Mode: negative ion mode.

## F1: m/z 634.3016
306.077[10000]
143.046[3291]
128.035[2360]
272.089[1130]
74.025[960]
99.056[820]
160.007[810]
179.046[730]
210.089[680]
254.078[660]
Small ions: 143.046 C5H7N2O3-, 128.035 C5H6NO3-, 99.056 C4H7N2O-, 74.025 C2H4NO2-. Formula: undetermined. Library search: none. Energy setting: 27.5.

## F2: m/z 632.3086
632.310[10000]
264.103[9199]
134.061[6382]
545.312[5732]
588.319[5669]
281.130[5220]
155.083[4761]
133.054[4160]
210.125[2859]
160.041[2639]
Tentative composition C34H42N5O7-. (p = 0.58). Energy setting: 27.5.
Peak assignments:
- m/z 133.054 C8H7NO-•
- m/z 134.061 C8H8NO-
- m/z 155.083 C7H11N2O2-
- m/z 160.041 C9H6NO2-
- m/z 210.125 C10H16N3O2-
- m/z 264.103 C17H14NO2-
- m/z 281.130 C17H17N2O2-
- m/z 545.312 C32H41N4O4- (C2HNO3 lost)
- m/z 588.319 C33H42N5O5- (CO2 lost)
- m/z 632.310 C34H42N5O7- (precursor)

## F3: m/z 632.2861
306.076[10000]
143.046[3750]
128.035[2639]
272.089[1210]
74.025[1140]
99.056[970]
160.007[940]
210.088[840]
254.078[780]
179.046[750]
Small ions: 143.046 C5H7N2O3-, 128.035 C5H6NO3-, 99.056 C4H7N2O-, 74.025 C2H4NO2-. Formula: undetermined. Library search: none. Energy setting: 27.5.

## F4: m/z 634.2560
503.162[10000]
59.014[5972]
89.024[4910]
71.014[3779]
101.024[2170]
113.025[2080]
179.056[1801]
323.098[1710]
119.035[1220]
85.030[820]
Tentative composition C24H44NO18-. (p = 0.76). Energy setting: 27.5.
Peak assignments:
- m/z 59.014 C2H3O2-
- m/z 71.014 C3H3O2-
- m/z 85.030 C4H5O2-
- m/z 89.024 C3H5O3-
- m/z 101.024 C4H5O3-
- m/z 113.025 C5H5O3-
- m/z 119.035 C4H7O4-
- m/z 179.056 C6H11O6-
- m/z 323.098 C12H19O10-
- m/z 503.162 C18H31O16-

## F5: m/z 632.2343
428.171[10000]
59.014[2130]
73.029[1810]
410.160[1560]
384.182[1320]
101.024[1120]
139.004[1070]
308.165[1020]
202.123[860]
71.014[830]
Tentative composition C31H38NO13-. (p = 0.65). Energy setting: 27.5.
Peak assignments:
- m/z 59.014 C2H3O2-
- m/z 71.014 C3H3O2-
- m/z 73.029 C3H5O2-
- m/z 101.024 C4H5O3-
- m/z 202.123 C13H16NO-
- m/z 308.165 C20H22NO2-
- m/z 384.182 C22H26NO5-
- m/z 410.160 C23H24NO6-
- m/z 428.171 C23H26NO7-

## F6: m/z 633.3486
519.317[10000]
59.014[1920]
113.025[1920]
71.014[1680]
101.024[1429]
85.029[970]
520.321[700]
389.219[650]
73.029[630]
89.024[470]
Tentative composition C31H53O13-. (p = 0.65). Energy setting: 27.5.
Peak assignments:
- m/z 59.014 C2H3O2-
- m/z 71.014 C3H3O2-
- m/z 73.029 C3H5O2-
- m/z 85.029 C4H5O2-
- m/z 89.024 C3H5O3-
- m/z 101.024 C4H5O3-
- m/z 113.025 C5H5O3-
- m/z 389.219 C19H33O8-
- m/z 519.317 C26H47O10-

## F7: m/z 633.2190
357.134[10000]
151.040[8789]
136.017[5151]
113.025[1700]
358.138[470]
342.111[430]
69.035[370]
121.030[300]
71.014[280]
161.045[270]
Tentative composition C31H37O14-. (p = 0.85). Energy setting: 27.5.
Peak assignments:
- m/z 113.025 C5H5O3-
- m/z 136.017 C7H4O3-•
- m/z 151.040 C8H7O3-
- m/z 357.134 C20H21O6-

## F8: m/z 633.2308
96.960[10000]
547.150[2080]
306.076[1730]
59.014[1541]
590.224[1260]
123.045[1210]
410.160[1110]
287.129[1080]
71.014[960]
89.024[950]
Precursor loses HNCO to 590.224. Small ions: 123.045 C7H7O2-, 89.024 C3H5O3-, 71.014 C3H3O2-, 59.014 C2H3O2-. Formula candidates: C31H41N2O8S2-, score 0.23. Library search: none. Energy setting: 27.5.

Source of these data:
Source given for the study: Stemona japonica
Mass spectrometer: Q Exactive
Dataset: Reference metabolome of Stemona japonica, several tissues, redundant spectra removed
